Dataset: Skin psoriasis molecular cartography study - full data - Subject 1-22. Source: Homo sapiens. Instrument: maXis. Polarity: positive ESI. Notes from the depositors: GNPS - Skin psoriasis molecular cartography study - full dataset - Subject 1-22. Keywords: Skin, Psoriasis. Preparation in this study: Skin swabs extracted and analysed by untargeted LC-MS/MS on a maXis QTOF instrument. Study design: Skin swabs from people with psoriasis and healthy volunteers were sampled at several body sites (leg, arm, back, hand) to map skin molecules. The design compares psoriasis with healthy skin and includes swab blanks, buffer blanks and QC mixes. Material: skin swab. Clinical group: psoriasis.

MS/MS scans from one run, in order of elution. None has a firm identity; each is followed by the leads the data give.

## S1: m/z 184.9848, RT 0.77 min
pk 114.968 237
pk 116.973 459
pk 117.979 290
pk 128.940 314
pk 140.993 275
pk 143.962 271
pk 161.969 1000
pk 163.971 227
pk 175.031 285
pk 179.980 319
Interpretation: Likely inorganic or metal-containing ion. A better scan would help confirm this.

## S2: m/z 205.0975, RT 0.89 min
pk 91.054 71 "C7H7+"
pk 102.054 81 "C4H8NO2+"
pk 117.093 61
pk 144.086 67
pk 146.057 83
pk 147.061 95
pk 186.957 112
pk 188.071 1000 "C11H10NO2+ (NH3 lost)"
pk 189.079 148 "C11H11NO2+•"
pk 205.097 579 "C11H13N2O2+ precursor"
Interpretation: Likely formula C11H12N2O2 ([M+H]+, ion C11H13N2O2+).
Candidates for C11H12N2O2 [M+H]+, with the chance of each: Tryptophan, NC(Cc1c[nH]c2ccccc12)C(=O)O, p=13%; something else, p=87%

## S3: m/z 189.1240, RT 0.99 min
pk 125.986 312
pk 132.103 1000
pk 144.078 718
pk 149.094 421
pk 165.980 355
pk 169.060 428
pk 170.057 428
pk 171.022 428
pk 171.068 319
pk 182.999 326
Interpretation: Likely formula C8H16N2O3 ([M+H]+, ion C8H17N2O3+).

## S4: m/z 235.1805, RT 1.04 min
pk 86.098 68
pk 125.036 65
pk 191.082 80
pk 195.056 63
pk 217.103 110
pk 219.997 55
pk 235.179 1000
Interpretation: Ion formula probably C14H23N2O+.

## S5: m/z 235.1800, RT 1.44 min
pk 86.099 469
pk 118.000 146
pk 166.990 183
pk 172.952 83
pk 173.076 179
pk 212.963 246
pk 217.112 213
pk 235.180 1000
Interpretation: Ion formula probably C14H23N2O+.

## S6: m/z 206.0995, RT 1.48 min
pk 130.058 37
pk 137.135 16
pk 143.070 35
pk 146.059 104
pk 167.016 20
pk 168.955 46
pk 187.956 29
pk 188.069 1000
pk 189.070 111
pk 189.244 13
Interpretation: [M+H]+ of C11H12N2O2; best candidate, uncertain: Tryptophan, NC(Cc1c[nH]c2ccccc12)C(=O)O. The selected precursor is its M+1 isotope peak.

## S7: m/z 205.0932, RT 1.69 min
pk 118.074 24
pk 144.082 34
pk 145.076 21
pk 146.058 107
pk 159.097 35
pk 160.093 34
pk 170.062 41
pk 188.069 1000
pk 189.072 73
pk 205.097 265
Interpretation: Candidate ion formulas, none certain: C9H12F3N2+, score 0.43.

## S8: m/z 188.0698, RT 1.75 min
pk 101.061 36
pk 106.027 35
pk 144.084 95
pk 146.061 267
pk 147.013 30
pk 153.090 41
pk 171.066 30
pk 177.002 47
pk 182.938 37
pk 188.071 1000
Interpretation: The ion is C11H10NO2+.

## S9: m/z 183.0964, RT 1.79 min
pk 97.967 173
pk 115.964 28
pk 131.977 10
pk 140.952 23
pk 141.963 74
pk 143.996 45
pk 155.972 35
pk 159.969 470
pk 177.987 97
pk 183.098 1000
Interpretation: Likely inorganic or metal-containing ion.

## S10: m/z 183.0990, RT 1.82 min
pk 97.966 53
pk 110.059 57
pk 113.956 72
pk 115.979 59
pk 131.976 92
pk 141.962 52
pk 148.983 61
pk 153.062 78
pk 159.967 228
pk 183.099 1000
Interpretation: Ion formula probably C6H11N6O+. A better scan would help confirm this.

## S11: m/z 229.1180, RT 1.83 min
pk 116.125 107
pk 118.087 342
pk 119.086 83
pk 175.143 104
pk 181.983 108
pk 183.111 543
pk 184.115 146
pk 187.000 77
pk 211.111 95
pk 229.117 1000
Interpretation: The ion is C10H17N2O4+. A better scan would help confirm this.

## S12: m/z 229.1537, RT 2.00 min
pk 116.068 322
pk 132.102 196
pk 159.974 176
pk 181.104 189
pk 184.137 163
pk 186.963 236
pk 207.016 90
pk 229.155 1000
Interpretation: Ion formula probably C11H21N2O3+. A better scan would help confirm this.

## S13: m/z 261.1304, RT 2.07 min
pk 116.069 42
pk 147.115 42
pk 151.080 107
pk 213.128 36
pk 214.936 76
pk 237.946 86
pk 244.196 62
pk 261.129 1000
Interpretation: Ion formula probably C10H22NaO6+. This ion alone may not settle the call.

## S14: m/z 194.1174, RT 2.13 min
pk 116.003 231
pk 135.043 317 "C8H7O2+ (C3H9N lost)"
pk 194.119 1000 "C11H16NO2+ precursor"
Interpretation: Ion formula probably C11H16NO2+. A better scan would help confirm this.

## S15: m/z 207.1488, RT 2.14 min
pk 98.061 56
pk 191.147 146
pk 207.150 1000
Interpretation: Ion formula probably C12H19N2O+. A better scan would help confirm this.

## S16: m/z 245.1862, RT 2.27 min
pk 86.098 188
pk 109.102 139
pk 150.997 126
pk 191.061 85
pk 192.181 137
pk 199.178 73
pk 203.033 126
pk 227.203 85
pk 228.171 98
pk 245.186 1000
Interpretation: Ion formula probably C12H25N2O3+. A better scan would help confirm this.

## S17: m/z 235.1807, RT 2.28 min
pk 86.097 123 "C5H12N+"
pk 102.057 10
pk 118.084 9
pk 190.126 10
pk 216.966 6
pk 217.117 10
pk 229.992 6
pk 235.180 1000 "C14H23N2O+ precursor"
Interpretation: Likely formula C14H22N2O ([M+H]+, ion C14H23N2O+).

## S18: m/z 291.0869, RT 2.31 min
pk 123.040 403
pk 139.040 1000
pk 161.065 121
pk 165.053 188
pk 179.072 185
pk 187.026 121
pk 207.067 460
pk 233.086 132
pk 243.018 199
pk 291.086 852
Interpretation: The ion is C15H15O6+. A better scan would help confirm this. Some main peaks are unassigned, so the spectrum may be mixed.

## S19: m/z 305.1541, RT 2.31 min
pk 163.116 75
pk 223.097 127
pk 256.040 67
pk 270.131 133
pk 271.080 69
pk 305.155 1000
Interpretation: Ion formula probably C12H26NaO7+. This ion alone may not settle the call.

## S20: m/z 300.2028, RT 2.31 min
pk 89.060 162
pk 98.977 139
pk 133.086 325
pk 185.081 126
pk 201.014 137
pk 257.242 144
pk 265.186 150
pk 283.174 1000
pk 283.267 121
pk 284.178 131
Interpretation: Fragments with one fitting formula: 89.060 C4H9O2+.

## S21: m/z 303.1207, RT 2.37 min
pk 107.070 205 "C4H11O3+"
pk 131.086 124 "C10H11+"
pk 137.060 1000 "C8H9O2+"
pk 154.068 174
pk 180.059 220
pk 253.089 149
pk 273.105 146
pk 301.153 127
Interpretation: Likely formula C17H18O5 ([M+H]+, ion C17H19O5+). A better scan would help confirm this.
Candidates for C17H18O5 [M+H]+, with the chance of each: 1,3-bis(4-hydroxy-2-methoxyphenyl)propan-1-one, COc1cc(O)ccc1CCC(=O)c1ccc(O)cc1OC, p=10%; 1,3-bis(2-hydroxy-4-methoxyphenyl)propan-1-one, COc1ccc(CCC(=O)c2ccc(OC)cc2O)c(O)c1, p=3%; COc1ccc(CCC(=O)c2c(O)cc(C)cc2O)cc1O, p=3%; something else, p=84%

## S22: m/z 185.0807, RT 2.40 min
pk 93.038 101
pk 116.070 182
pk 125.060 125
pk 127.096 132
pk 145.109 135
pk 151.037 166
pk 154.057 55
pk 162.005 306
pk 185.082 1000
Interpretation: Ion formula probably C9H13O4+.

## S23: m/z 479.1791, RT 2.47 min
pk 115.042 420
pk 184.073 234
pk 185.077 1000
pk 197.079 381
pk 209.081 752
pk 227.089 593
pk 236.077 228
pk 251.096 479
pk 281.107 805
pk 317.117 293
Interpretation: Ion formula probably C20H31O13+. Some main peaks are unassigned, so the spectrum may be mixed.

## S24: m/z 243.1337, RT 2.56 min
pk 86.096 144 "C5H12N+"
pk 105.071 39
pk 132.098 123
pk 133.107 40
pk 167.109 34
pk 172.182 26
pk 197.128 285 "C10H17N2O2+ (CH2O2 lost)"
pk 209.149 45
pk 225.127 75
pk 243.134 1000 "C11H19N2O4+ precursor"
Interpretation: Likely formula C11H18N2O4 ([M+H]+, ion C11H19N2O4+). A better scan would help confirm this.
Candidates for C11H18N2O4 [M+H]+, with the chance of each: Pyroglutamylleucine, CC(C)CC(NC(=O)C1CCC(=O)N1)C(=O)O, p=31%; PyroglutamylIsoleucine, CCC(C)C(NC(=O)C1CCC(=O)N1)C(=O)O, p=26%; 2-[(5-oxopyrrolidine-2-carbonyl)amino]hexanoic acid, CCCCC(NC(=O)C1CCC(=O)N1)C(=O)O, p=9%; something else, p=34%

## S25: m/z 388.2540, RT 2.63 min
pk 89.060 32
pk 131.067 22
pk 133.085 81 "C6H13O3+ (piece *CCOCCOCCO)"
pk 165.127 21
pk 177.113 125 "C8H17O4+ (piece *CCOCCOCCOCCO)"
pk 208.134 20
pk 371.228 1000 "C16H35O9+ (NH3 lost)"
pk 372.227 116
pk 373.230 45
pk 388.254 152 "C16H38NO9+ precursor"
Interpretation: [M+NH4]+ of C16H34O9, probably Octaethylene glycol, OCCOCCOCCOCCOCCOCCOCCOCCO.
Candidates for C16H34O9 [M+NH4]+, with the chance of each: Octaethylene glycol, OCCOCCOCCOCCOCCOCCOCCOCCO, p=87%; something else, p=13%

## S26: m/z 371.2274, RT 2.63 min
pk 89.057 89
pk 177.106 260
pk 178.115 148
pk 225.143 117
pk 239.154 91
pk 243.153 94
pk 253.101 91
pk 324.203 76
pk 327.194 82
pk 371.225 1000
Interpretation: The ion is C16H35O9+. A better scan would help confirm this.

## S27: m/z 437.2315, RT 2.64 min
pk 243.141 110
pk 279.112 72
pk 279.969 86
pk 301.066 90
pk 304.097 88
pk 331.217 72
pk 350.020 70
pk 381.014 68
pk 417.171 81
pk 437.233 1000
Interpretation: Ion formula probably C18H38NaO10+. This ion alone may not settle the call.

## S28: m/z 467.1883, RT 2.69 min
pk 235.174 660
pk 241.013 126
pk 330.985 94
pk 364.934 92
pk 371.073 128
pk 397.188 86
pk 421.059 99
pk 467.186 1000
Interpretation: Ion formula probably C21H32NaO10+. This ion alone may not settle the call.

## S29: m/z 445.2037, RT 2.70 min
pk 97.031 43
pk 147.076 42
pk 159.093 38
pk 189.089 59
pk 217.122 70 "C14H17O2+"
pk 236.139 43
pk 247.136 112
pk 265.143 1000 "C15H21O4+"
pk 266.146 173
pk 331.085 45
Interpretation: Tentatively dihydrophaseic acid 4-O-glucoside, CC(C=CC1(O)C2(C)COC1(C)CC(OC1OC(CO)C(O)C(O)C1O)C2)=CC(=O)O or a related isomer (C21H32O10, [M+H]+). A better scan would help confirm this.
Candidates for C21H32O10 [M+H]+, with the chance of each: dihydrophaseic acid 4-O-glucoside, CC(C=CC1(O)C2(C)COC1(C)CC(OC1OC(CO)C(O)C(O)C1O)C2)=CC(=O)O, p=47%; something else, p=53%

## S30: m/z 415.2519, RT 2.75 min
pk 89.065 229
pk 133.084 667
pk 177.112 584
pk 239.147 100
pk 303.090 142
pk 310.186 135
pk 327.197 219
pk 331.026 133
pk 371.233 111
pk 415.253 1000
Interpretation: The ion is C18H39O10+.

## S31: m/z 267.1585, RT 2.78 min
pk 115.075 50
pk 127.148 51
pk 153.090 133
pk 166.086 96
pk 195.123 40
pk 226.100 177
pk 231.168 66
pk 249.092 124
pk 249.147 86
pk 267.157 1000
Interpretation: Ion formula probably C15H23O4+.

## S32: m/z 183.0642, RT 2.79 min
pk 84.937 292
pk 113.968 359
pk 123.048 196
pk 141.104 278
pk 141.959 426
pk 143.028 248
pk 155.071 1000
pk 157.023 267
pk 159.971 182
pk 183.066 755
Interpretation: Ion formula probably C9H11O4+. Some main peaks are unassigned, so the spectrum may be mixed.

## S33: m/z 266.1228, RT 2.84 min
pk 97.992 100
pk 139.000 100
pk 157.018 83
pk 157.048 463
pk 175.060 109 "C7H11O5+ (C3H9NO2 lost)"
pk 185.044 402 "C8H9O5+ (C2H11NO2 lost)"
pk 203.054 439 "C8H11O6+ (C2H9NO lost)"
pk 203.090 485 "C9H15O5+ (CH5NO2 lost)"
pk 217.037 98
pk 249.098 1000 "C10H17O7+ (NH3 lost)"
Interpretation: Ion formula probably C10H20NO7+. This ion alone may not settle the call.

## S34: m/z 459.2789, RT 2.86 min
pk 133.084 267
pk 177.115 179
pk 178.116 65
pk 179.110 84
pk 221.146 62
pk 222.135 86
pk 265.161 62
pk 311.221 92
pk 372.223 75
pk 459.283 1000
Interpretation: The ion is C20H43O11+. A better scan would help confirm this.
